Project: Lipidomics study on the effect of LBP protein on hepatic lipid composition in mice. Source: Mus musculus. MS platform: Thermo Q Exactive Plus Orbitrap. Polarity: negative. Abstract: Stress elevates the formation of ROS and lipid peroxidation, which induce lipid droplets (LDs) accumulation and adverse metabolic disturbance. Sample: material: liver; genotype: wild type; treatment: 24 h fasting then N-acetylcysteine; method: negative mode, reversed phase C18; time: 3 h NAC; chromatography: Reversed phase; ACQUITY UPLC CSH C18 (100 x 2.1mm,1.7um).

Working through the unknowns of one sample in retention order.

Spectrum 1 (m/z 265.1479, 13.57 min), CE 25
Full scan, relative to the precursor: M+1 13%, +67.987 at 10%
96.959 (6.2) "HO4S- loss of C12H24"
138.874 (1.1)
169.011 (1.0)
218.234 (1.1)
265.148 (100.0) "C12H25O4S- precursor"
ID: [M-H]- of C12H26O4S; a weak lead is Dodecyl sulfate, CCCCCCCCCCCCOS(=O)(=O)O or something close to it. Likely class: Organic sulfuric acids and derivatives. This scan alone may not settle the call.
Chance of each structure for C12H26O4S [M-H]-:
- Dodecyl sulfate, CCCCCCCCCCCCOS(=O)(=O)O, p=0.69
- other, p=0.31

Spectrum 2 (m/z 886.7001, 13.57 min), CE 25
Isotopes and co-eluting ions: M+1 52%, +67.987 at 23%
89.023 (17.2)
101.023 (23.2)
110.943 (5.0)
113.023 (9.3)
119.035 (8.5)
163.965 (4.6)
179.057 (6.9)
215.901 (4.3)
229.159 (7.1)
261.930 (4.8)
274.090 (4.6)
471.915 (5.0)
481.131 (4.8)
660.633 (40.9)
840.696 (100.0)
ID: The ion is C50H96NO11-.

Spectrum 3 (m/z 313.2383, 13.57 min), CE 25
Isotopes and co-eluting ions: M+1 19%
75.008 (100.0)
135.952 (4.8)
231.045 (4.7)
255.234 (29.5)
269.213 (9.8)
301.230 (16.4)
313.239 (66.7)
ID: C18H33O4-; most likely C18H34O4 as [M-H]-. No structure assigned.

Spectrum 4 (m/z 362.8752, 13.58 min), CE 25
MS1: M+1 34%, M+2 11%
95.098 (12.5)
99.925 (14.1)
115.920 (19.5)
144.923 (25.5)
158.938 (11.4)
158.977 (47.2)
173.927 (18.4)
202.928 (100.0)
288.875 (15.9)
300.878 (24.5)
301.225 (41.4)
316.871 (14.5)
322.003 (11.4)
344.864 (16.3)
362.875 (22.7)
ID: Reads as inorganic or metal-containing ion.

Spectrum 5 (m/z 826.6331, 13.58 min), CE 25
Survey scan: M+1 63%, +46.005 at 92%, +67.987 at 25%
110.957 (4.3)
255.234 (16.5)
263.810 (5.2)
279.233 (100.0) "C18H31O2-"
301.205 (13.8) "C19H27NO2-•"
301.247 (8.1)
303.233 (52.8) "C20H31O2-"
367.355 (26.9)
412.202 (4.8)
766.536 (33.8)
826.642 (29.1)
ID: C47H89NO8P-; most likely C47H90NO8P as [M-H]-. No structure assigned.

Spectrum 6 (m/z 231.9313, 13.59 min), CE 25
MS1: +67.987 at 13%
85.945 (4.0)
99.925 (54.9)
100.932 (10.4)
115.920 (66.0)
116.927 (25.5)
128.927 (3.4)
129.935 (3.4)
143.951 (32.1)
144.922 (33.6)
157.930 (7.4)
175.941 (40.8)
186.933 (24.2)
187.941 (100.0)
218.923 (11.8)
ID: Reads as inorganic or metal-containing ion.

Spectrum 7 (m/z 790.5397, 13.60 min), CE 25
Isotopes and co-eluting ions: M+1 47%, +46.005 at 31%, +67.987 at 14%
100.892 (8.4)
110.943 (9.4)
168.052 (12.4)
255.232 (13.2) "C16H31O2-"
283.269 (63.9)
301.231 (33.7)
327.232 (100.0) "C22H31O2-"
480.309 (16.6) "C23H47NO7P-"
790.537 (57.4) "C45H77NO8P- precursor"
ID: C45H77NO8P-; most likely C45H78NO8P as [M-H]-. No structure assigned. Likely class: Glycerophospholipids.

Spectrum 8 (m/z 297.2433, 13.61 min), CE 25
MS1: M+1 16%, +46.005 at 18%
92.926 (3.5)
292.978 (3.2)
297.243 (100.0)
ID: Tentative composition C18H33O3-. This scan alone may not settle the call.

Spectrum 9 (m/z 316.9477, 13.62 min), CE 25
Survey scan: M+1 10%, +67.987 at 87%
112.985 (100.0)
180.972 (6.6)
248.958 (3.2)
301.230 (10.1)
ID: Probably not a sample metabolite as such: salt cluster ion, C5HO6F6Na2-.

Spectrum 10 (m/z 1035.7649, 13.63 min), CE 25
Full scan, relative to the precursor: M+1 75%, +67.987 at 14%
279.232 (31.7) "C18H31O2-"
281.248 (100.0) "C18H33O2-"
281.284 (3.1)
301.234 (5.8)
1035.767 (28.7) "C60H108O11P- precursor"
ID: C60H108O11P-; most likely C60H109O11P as [M-H]-. No structure assigned.
Chance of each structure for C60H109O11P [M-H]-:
- CCCCCC=CCC=CCCCCCCCC(=O)OC(CO)COP(=O)(O)OCC(COC(=O)CCCCCCCCCCCCCCCCC)OC(=O)CCCCCCCC=CCC=CCCCCC, p=0.30
- CCCCCC=CCC=CCCCCCCCCCC(=O)OC(COC(=O)CCCCCCCC=CCC=CCCCCC)COP(=O)(O)OCC(CO)OC(=O)CCCCCCCCCCCCCCC, p=0.11
- CCCCCC=CCC=CCCCCCCCCCC(=O)OC(COC(=O)CCCCCCCCCCCCCCC)COP(=O)(O)OCC(CO)OC(=O)CCCCCCCC=CCC=CCCCCC, p=0.09
- other, p=0.50

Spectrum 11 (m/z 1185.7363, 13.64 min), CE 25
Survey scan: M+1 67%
77.960 (4.6)
78.958 (22.2) "O3P-"
152.995 (100.0) "C3H6O5P-"
279.233 (67.9) "C18H31O2-"
301.206 (10.9) "C13H35O3P2-"
301.239 (9.4)
320.113 (5.9)
415.225 (33.3) "C21H36O6P-"
433.236 (61.3) "C21H38O7P-"
489.260 (5.4) "C38H33-"
569.245 (5.2)
695.466 (31.5) "C39H68O8P-"
697.177 (5.2)
883.454 (6.2) "C45H73O13P2-"
1185.735 (68.9) "C63H111O16P2- precursor"
ID: C63H111O16P2-; most likely C63H112O16P2 as [M-H]-. No structure assigned. Likely class: Glycerophospholipids.
Chance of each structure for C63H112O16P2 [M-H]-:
- CCCCCC=CCC=CCCCCCCCC(=O)OCC(O)COP(=O)(O)OCC(O)COP(=O)(O)OCC(COC(=O)CCCCCCCC=CCC=CCCCCC)OC(=O)CCCCCCCC=CCC=CCCCCC, p=0.43
- 1,2,2'-trilinoleoyl-,1'-monolysocardiolipin, CCCCCC=CCC=CCCCCCCCC(=O)OCC(COP(=O)(O)OCC(O)COP(=O)(O)OCC(CO)OC(=O)CCCCCCCC=CCC=CCCCCC)OC(=O)CCCCCCCC=CCC=CCCCCC, p=0.15
- other, p=0.42

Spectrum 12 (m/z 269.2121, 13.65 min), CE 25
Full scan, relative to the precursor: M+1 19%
144.897 (2.8)
155.068 (2.6)
225.222 (6.3) "C15H29O- loss of CO2"
269.212 (100.0) "C16H29O3- precursor"
ID: Tentative composition C16H29O3-.

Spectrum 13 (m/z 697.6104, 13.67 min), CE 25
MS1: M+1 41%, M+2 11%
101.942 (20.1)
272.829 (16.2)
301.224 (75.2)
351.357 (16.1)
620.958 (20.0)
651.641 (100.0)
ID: Reads as inorganic or metal-containing ion.

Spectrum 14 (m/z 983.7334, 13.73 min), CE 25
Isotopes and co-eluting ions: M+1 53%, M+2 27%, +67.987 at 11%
229.792 (9.5)
255.233 (100.0) "C16H31O2-"
279.232 (89.7) "C18H31O2-"
281.248 (7.7) "C18H33O2-"
983.727 (73.2) "C56H104O11P- precursor"
ID: Likely CCCCCC=CCC=CCCCCCCCC(=O)OC(COC(=O)CCCCCCCCCCCCCCC)COP(=O)(O)OCC(CO)OC(=O)CCCCCCCCCCCCCCC or a close isomer (C56H105O11P, [M-H]-).
Chance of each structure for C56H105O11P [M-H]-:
- CCCCCC=CCC=CCCCCCCCC(=O)OC(CO)COP(=O)(O)OCC(COC(=O)CCCCCCCCCCC)OC(=O)CCCCCCCCCCCCCCCCCCC, p=0.24
- CCCCCC=CCC=CCCCCCCCC(=O)OC(COC(=O)CCCCCCCCCCCCCCC)COP(=O)(O)OCC(CO)OC(=O)CCCCCCCCCCCCCCC, p=0.09
- CCCCCC=CCC=CCCCCCCCC(=O)OC(COC(=O)CCCCCCCCCCCCC)COP(=O)(O)OCC(CO)OC(=O)CCCCCCCCCCCCCCCCC, p=0.07
- CCCCCC=CCC=CCCCCCCCC(=O)OCC(COP(=O)(O)OCC(CO)OC(=O)CCCCCCCCCCCCCCC)OC(=O)CCCCCCCCCCCCCCC, p=0.07
- CCCCCC=CCC=CCCCCCCCC(=O)OC(COC(=O)CCCCCCCCCCCCCCCCCCC)COP(=O)(O)OCC(CO)OC(=O)CCCCCCCCCCC, p=0.07
- other, p=0.46

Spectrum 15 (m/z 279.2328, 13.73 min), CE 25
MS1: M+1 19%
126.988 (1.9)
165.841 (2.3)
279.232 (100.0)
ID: Tentative composition C18H31O2-. This scan alone may not settle the call.

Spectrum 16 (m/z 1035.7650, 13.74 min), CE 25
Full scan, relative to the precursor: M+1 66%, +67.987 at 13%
279.233 (67.6) "C18H31O2-"
281.249 (100.0) "C18H33O2-"
283.264 (4.7) "C18H35O2-"
307.264 (3.3)
1035.766 (42.5) "C60H108O11P- precursor"
ID: C60H108O11P-; most likely C60H109O11P as [M-H]-. No structure assigned.
Chance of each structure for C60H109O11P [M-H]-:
- CCCCCC=CCC=CCCCCCCCC(=O)OC(CO)COP(=O)(O)OCC(COC(=O)CCCCCCCCCCCCCCCCC)OC(=O)CCCCCCCC=CCC=CCCCCC, p=0.30
- CCCCCC=CCC=CCCCCCCCCCC(=O)OC(COC(=O)CCCCCCCC=CCC=CCCCCC)COP(=O)(O)OCC(CO)OC(=O)CCCCCCCCCCCCCCC, p=0.11
- CCCCCC=CCC=CCCCCCCCCCC(=O)OC(COC(=O)CCCCCCCCCCCCCCC)COP(=O)(O)OCC(CO)OC(=O)CCCCCCCC=CCC=CCCCCC, p=0.09
- other, p=0.50

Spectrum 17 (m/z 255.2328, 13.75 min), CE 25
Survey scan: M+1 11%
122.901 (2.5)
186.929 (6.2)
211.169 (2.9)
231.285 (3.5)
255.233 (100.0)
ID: Tentative composition C16H31O2-. May be an in-source fragment.

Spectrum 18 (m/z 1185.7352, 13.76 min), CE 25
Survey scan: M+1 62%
78.958 (29.6)
110.936 (6.9)
144.899 (5.1)
152.995 (100.0) "C3H6O5P-"
279.233 (84.6) "C18H31O2-"
341.020 (5.4)
415.226 (33.5) "C21H36O6P-"
433.236 (63.2) "C21H38O7P-"
482.447 (6.1)
533.165 (5.0)
581.143 (5.6)
695.467 (25.8) "C39H68O8P-"
1052.506 (5.4)
1185.733 (63.9) "C63H111O16P2- precursor"
ID: C63H111O16P2-; most likely C63H112O16P2 as [M-H]-. No structure assigned. Likely class: Glycerophospholipids.
Chance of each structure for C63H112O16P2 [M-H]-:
- CCCCCC=CCC=CCCCCCCCC(=O)OCC(O)COP(=O)(O)OCC(O)COP(=O)(O)OCC(COC(=O)CCCCCCCC=CCC=CCCCCC)OC(=O)CCCCCCCC=CCC=CCCCCC, p=0.43
- 1,2,2'-trilinoleoyl-,1'-monolysocardiolipin, CCCCCC=CCC=CCCCCCCCC(=O)OCC(COP(=O)(O)OCC(O)COP(=O)(O)OCC(CO)OC(=O)CCCCCCCC=CCC=CCCCCC)OC(=O)CCCCCCCC=CCC=CCCCCC, p=0.15
- other, p=0.42

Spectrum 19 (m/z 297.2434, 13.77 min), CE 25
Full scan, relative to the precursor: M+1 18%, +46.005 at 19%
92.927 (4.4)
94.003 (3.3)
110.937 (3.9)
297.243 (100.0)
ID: Tentative composition C18H33O3-.

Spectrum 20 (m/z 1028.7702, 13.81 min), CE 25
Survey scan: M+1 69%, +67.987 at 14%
105.922 (4.0)
255.233 (10.6) "C16H31O2-"
283.238 (14.0)
283.264 (33.2) "C18H35O2-"
301.230 (11.5)
303.236 (5.5)
327.233 (70.8) "C22H31O2-"
608.093 (4.8)
718.534 (12.2)
984.996 (5.8)
1028.770 (100.0) "C61H107NO9P- precursor"
ID: C61H107NO9P-; most likely C61H108NO9P as [M-H]-. No structure assigned.
Chance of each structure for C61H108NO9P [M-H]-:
- CCC=CCC=CCC=CCC=CCC=CCC=CCCC(=O)OC(COC(=O)CCCCCCCCCCCCCCCCC)COP(=O)(O)OCCNC(=O)CCCCCCCCCCCCCCC, p=0.17
- CCC=CCC=CCC=CCC=CCC=CCC=CCCC(=O)OCC(COP(=O)(O)OCCNC(=O)CCCCCCCCCCCCCCC)OC(=O)CCCCCCCCCCCCCCCCC, p=0.14
- CCC=CCC=CCC=CCC=CCC=CCC=CCCC(=O)OC(COC(=O)CCCCCCCCCCCCCCC)COP(=O)(O)OCCNC(=O)CCCCCCCCCCCCCCCCC, p=0.05
- CCC=CCC=CCC=CCC=CCC=CCC=CCCC(=O)OCC(COP(=O)(O)OCCNC(=O)CCCCCCC)OC(=O)CCCCCCCCCCCCCCCCCCCCCCCCC, p=0.04
- other, p=0.60

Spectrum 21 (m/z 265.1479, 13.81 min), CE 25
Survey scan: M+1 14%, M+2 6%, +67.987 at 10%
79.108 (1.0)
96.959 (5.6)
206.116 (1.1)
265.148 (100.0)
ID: Tentative composition C12H25O4S-.

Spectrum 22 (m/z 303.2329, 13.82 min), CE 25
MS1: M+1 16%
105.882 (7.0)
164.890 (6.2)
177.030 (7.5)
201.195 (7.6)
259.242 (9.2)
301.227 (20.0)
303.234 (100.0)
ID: Tentative composition C20H31O2-. This scan alone may not settle the call.
